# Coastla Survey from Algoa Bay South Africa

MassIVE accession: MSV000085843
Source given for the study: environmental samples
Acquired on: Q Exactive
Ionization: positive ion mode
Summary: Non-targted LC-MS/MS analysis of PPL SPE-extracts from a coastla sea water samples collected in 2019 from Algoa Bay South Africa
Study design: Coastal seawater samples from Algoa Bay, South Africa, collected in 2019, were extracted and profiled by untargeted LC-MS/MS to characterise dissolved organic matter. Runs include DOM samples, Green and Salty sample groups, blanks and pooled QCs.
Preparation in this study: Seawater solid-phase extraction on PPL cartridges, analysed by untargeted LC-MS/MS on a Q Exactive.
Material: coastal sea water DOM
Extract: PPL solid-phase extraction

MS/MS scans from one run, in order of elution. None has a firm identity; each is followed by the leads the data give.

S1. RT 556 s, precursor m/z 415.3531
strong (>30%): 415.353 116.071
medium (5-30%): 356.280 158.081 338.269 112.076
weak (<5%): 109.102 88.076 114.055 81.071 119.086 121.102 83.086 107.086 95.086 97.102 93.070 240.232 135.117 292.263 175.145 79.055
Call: Losses from the precursor: C3H9N to 356.280. Ranked ion formulas (unconfirmed): C23H47N2O4+, score 0.80. If right, neutral C23H46N2O4, [M+H]+. If C23H47N2O4+: main product ions: 356.280 C20H38NO4+, 338.269 C20H36NO3+, 158.081 C7H12NO3+, 119.086 C9H11+, 116.071 C5H10NO2+, 114.055 C5H8NO2+, 112.076 C6H10NO+, 109.102 C8H13+, 88.076 C4H10NO+, 81.071 C6H9+.

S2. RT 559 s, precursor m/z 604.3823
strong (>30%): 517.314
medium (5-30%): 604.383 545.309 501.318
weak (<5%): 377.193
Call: Losses from the precursor: C3H9N to 545.309. Ranked ion formulas (unconfirmed): C27H59NO11P+, score 0.72; C32H55NNaO8+, score 0.22. If right, neutral C27H58NO11P, [M+H]+. If C27H59NO11P+: main product ions: 545.309 C24H50O11P+, 517.314 C23H50O10P+, 501.318 C23H50O9P+, 377.193 C14H34O9P+.

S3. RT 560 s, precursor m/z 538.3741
strong (>30%): 236.149 [C10H22NO5+] 520.363 [C30H50NO6+ (H2O lost)]
medium (5-30%): 538.373 [precursor] 502.353 [C30H48NO5+ (2 H2O lost)] 451.302 144.102 [C7H14NO2+]
weak (<5%): 162.112 435.307
Call: Tentative composition C30H52NO7+.

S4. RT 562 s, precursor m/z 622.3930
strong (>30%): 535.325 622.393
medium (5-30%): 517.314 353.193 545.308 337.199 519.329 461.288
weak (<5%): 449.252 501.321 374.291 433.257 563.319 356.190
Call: No confident match or formula.

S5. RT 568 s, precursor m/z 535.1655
strong (>30%): 448.275 413.128 [C28H17N2O2+] 441.123 [C29H17N2O3+ (C6H6O lost)] 507.171 [C34H23N2O3+ (CO lost)] 390.113 [C26H16NO3+] 535.166 [precursor]
medium (5-30%): 429.124 [C28H17N2O3+] 479.175 [C33H23N2O2+ (C2O2 lost)] 447.272 385.134 [C27H17N2O+] 432.281 476.271 361.134 [C25H17N2O+] 412.120 395.118 [C28H15N2O+] 401.129 [C27H17N2O2+] 411.113 [C28H15N2O2+] 396.126 362.118 [C25H16NO2+]
weak (<5%): 274.086 [C18H12NO2+] 107.049 [C7H7O+] 389.104 295.086 384.128 389.128 294.315 373.110 121.029 383.117 431.278 372.132 382.379 428.113 210.196 326.342 489.162
Call: C35H23N2O4+; most likely C35H22N2O4 as [M+H]+. No structure assigned. (p = 0.90).
Possible structures for C35H22N2O4 [M+H]+ (probability): O=C1C(=Cc2ccc(O)cc2)c2[nH]c3ccccc3c2C1=C1C(=O)C(c2ccc(O)cc2)c2[nH]c3ccccc3c21 (in silico): 0.14; not listed: 0.86

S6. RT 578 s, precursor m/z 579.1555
strong (>30%): 389.129 [C26H17N2O2+] 579.155 [precursor]
medium (5-30%): 361.134 [C25H17N2O+] 535.166 [C35H23N2O4+ (CO2 lost)] 274.086 [C18H12NO2+] 507.171 [C34H23N2O3+ (C2O3 lost)] 385.134 [C27H17N2O+] 401.129 [C27H17N2O2+] 121.029 [C7H5O2+] 413.129 [C28H17N2O2+] 390.113 [C26H16NO3+] 246.091 [C17H12NO+] 107.050 [C7H7O+] 479.175 [C33H23N2O2+ (C3O4 lost)] 362.118 [C25H16NO2+]
weak (<5%): 372.128 234.092 [C16H12NO+] 491.176 [C34H23N2O2+ (C2O4 lost)] 489.159 236.149 261.221 533.149 429.123 477.159 417.124 505.154 441.125 490.168 379.121 359.117 517.155 353.270 371.117 109.102 343.124 396.126
Call: Tentative composition C36H23N2O6+. (p = 0.83)

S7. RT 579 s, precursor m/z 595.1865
strong (>30%): 85.029 [C4H5O2+] 127.039 [C6H7O3+] 274.086 380.251 362.241 490.167 [C21H30O13+•] 344.230 577.178 [C24H33O16+ (H2O lost)] 517.154 [C22H29O14+ (C2H6O3 lost)] 81.070 [C6H9+] 145.050 [C6H9O4+]
medium (5-30%): 95.086 [C7H11+] 97.029 [C5H5O2+] 518.163 [C22H30O14+•] 81.034 [C5H5O+] 128.042 93.070 [C7H9+] 121.101 [C9H13+] 135.117 [C10H15+] 379.248 595.187 [precursor] 326.219 218.198 489.153 429.123 [C15H25O14+] 133.101 [C10H13+] 361.237 109.102 [C8H13+] 535.165 [C22H31O15+ (C2H4O2 lost)] 86.032 119.086 [C9H11+] 105.070 [C8H9+] 343.227 217.195 [C16H25+] 236.209 398.262
Call: Tentative composition C24H35O17+. (p = 0.81)

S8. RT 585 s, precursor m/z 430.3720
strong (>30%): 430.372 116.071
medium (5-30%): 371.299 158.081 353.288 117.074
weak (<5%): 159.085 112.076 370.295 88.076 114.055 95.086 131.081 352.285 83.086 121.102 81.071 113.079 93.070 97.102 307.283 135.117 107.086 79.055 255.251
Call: Losses from the precursor: C3H9N to 371.299. Low-mass fragments fit 158.081 C7H12NO3+, 116.071 C5H10NO2+, 114.055 C5H8NO2+, 112.076 C6H10NO+, 88.076 C4H10NO+.

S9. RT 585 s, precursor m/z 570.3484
strong (>30%): 127.039 [C6H7O3+] 373.258 [C20H37O6+] 355.248 85.029 [C4H5O2+] 211.206 [C14H27O+] 97.029 [C5H5O2+] 145.050 [C6H9O4+] 109.029 [C6H5O2+] 95.086 [C7H11+]
medium (5-30%): 81.034 [C5H5O+] 109.102 [C8H13+] 81.070 [C6H9+] 123.117 [C9H15+] 85.102 [C6H13+] 229.216 [C14H29O2+] 97.102 [C7H13+] 99.045 [C5H7O2+] 111.117 [C8H15+] 137.133 [C10H17+] 83.086 [C6H11+] 180.087 [C6H14NO5+]
weak (<5%): 193.195 [C14H25+] 337.238
Call: Tentatively CCCCCCCCCCCCCC(=O)OCC1OC(OC2OC(CO)C(O)C(O)C2O)C(O)C(O)C1O or a related isomer (C26H48O12, [M+NH4]+). (p = 0.52).
Possible structures for C26H48O12 [M+NH4]+ (probability): CCCCCCCCCCCCCC(=O)OCC1OC(OC2OC(CO)C(O)C(O)C2O)C(O)C(O)C1O: 0.10; CCCCCCCCCCCCCC(=O)OCC1OC(OC2(CO)OC(CO)C(O)C2O)C(O)C(O)C1O: 0.04; not listed: 0.86

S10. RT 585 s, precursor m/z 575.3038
strong (>30%): 575.304 [precursor] 413.251 [C20H38NaO7+]
medium (5-30%): 203.053 [C6H12NaO6+] 185.042 [C6H10NaO5+]
Call: Tentatively CCCCCCCCCCCCCC(=O)OCC1OC(CO)(OC2OC(CO)C(O)C(O)C2O)C(O)C1O or a related isomer (C26H48O12, [M+Na]+). (p = 0.51).
Possible structures for C26H48O12 [M+Na]+ (probability): CCCCCCCCCCCCCC(=O)OCC1(OC2OC(CO)C(O)C(O)C2O)OC(CO)C(O)C1O: 0.28; CCCCCCCCCCCCCC(=O)OCC1OC(OC2(CO)OC(CO)C(O)C2O)C(O)C(O)C1O: 0.14; CCCCCCCCCCCCCC(=O)OCC1OC(OC2OC(CO)C(O)C(O)C2O)C(O)C(O)C1O: 0.09; CCCCCCCCCCCCCC(=O)OCC1OC(CO)(OC2OC(CO)C(O)C(O)C2O)C(O)C1O: 0.08; CCCCCCCCCCCCCC(=O)OC1C(O)C(CO)OC(OC2(CO)OC(CO)C(O)C2O)C1O: 0.08; not listed: 0.33

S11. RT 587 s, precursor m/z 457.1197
strong (>30%): 429.124 [C28H17N2O3+ (CO lost)] 457.118 [precursor] 401.129 [C27H17N2O2+ (C2O2 lost)] 373.134 [C26H17N2O+ (C3O3 lost)]
medium (5-30%): 411.113 [C28H15N2O2+ (CH2O2 lost)] 314.081 [C20H12NO3+] 372.126 [C26H16N2O+•] 116.071 144.045 [C9H6NO+] 383.118 [C27H15N2O+ (C2H2O3 lost)] 412.120 398.317
weak (<5%): 356.132 117.074 346.123 355.123 428.115 384.127 385.135 400.120 158.081 327.077 380.306 427.109 358.122 311.081 399.112 345.139
Call: C29H17N2O4+; most likely C29H16N2O4 as [M+H]+. No structure assigned. (p = 0.80)

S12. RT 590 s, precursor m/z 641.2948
strong (>30%): 269.190 [C19H25O+] 105.070 [C8H9+] 282.198 [C20H26O+•] 286.217 246.222 241.195 [C18H25+] 305.167 [C20H26K+] 623.284 [C30H48KO11+ (H2O lost)] 119.086 [C9H11+] 227.066 253.172 258.222
medium (5-30%): 133.101 [C10H13+] 322.193 [C22H26O2+•] 312.208 [C21H28O2+•] 217.195 [C16H25+] 143.086 [C11H11+] 423.151 [C17H27O12+] 641.291 [precursor] 81.071 [C6H9+] 587.308 [C29H47O12+ (CH3K lost)] 107.086 [C8H11+] 93.070 [C7H9+] 131.086 [C10H11+] 269.113 182.045 245.077 276.232 95.086 [C7H11+] 91.055 [C7H7+] 185.096 [C13H13O+] 613.300 [C29H50KO11+ (CO lost)] 82.066 343.238 284.088 294.198 [C21H26O+•]
Call: C30H50KO12+; most likely C30H50O12 as [M+K]+. No structure assigned. This ion alone may not settle the call. (p = 0.73)

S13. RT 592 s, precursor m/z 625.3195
strong (>30%): 625.320 [precursor] 463.267 [C24H40NaO7+]
medium (5-30%): 203.053 [C6H12NaO6+] 185.042 [C6H10NaO5+] 593.171
weak (<5%): 115.087 415.105 445.258
Call: Tentatively CCC=CCC=CCC=CCCCCCCCC(=O)OCC1OC(OC2(CO)OC(CO)C(O)C2O)C(O)C(O)C1O or a related isomer (C30H50O12, [M+Na]+). (p = 0.51).
Possible structures for C30H50O12 [M+Na]+ (probability): CCC=CCC=CCC=CCCCCCCCC(=O)OCC1OC(OC2(CO)OC(CO)C(O)C2O)C(O)C(O)C1O: 0.16; CCC=CCC=CCC=CCCCCCCCC(=O)OCC1OC(CO)(OC2OC(CO)C(O)C(O)C2O)C(O)C1O: 0.08; CCC=CCC=CCC=CCCCCCCCC(=O)OCC1(OC2OC(CO)C(O)C(O)C2O)OC(CO)C(O)C1O: 0.06; CCCCCCCCC=CCCCCCCCC(=O)OCC(O)C1OC(=O)C(OC2OC(CO)C(O)C(O)C2O)=C1O: 0.05; not listed: 0.65

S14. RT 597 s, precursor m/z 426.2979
strong (>30%): 75.045 [C3H7O2+] 383.256 [C18H40O6P+ (C2H5N lost)] 98.985 [H4O4P+] 285.278 [C18H37O2+] 85.102 [C6H13+]
medium (5-30%): 173.021 [C3H10O6P+] 155.010 [C3H8O5P+] 142.027 [C2H9NO4P+] 426.300 [precursor] 83.086 [C6H11+] 124.016 [C2H7NO3P+] 408.285 89.060 [C4H9O2+] 109.101 [C8H13+] 365.246 [C18H38O5P+ (C2H7NO lost)] 97.102 [C7H13+] 111.117 [C8H15+] 254.275 95.086 [C7H11+] 252.269 [C17H34N+] 81.070 [C6H9+] 133.086 [C6H13O3+]
weak (<5%): 123.117 [C9H15+] 121.101 [C9H13+] 285.246 272.286 154.073 99.117 133.102 148.096 107.086 135.117 93.071 91.055 79.055 145.101
Call: Tentatively the lipid LPE O-15:0 (C20H44NO6P, [M+H]+). (p = 0.63)

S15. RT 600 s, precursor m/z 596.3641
strong (>30%): 363.253 381.263 85.029 [C4H5O2+] 127.039 [C6H7O3+] 345.242 237.221 [C16H29O+]
medium (5-30%): 97.029 [C5H5O2+] 121.101 [C9H13+] 145.050 [C6H9O4+] 81.070 [C6H9+] 81.034 [C5H5O+] 399.274 [C22H39O6+] 135.117 [C10H15+] 95.086 [C7H11+] 219.211 [C16H27+] 83.086 [C6H11+] 295.227 [C18H31O3+] 109.029 [C6H5O2+] 236.149 [C10H22NO5+] 327.231 [C22H31O2+] 109.101 [C8H13+] 277.216 [C18H29O2+] 93.070 [C7H9+] 149.132 [C11H17+] 123.117 [C9H15+] 107.086 [C8H11+] 317.247 [C21H33O2+] 97.102 [C7H13+] 99.044 [C5H7O2+] 279.231 [C18H31O2+] 180.087 [C6H14NO5+] 303.231 [C20H31O2+] 133.101 [C10H13+] 181.159 [C12H21O+] 137.132 [C10H17+] 105.070 [C8H9+]
Call: C28H54NO12+; most likely C28H50O12 as [M+NH4]+. No structure assigned. (p = 1.00)

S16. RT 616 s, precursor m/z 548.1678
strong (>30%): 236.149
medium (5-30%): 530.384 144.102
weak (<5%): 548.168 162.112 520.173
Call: Low-mass fragments fit 144.102 C7H14NO2+. Ranked ion formulas (unconfirmed): C31H27NNaO7+, score 0.36.
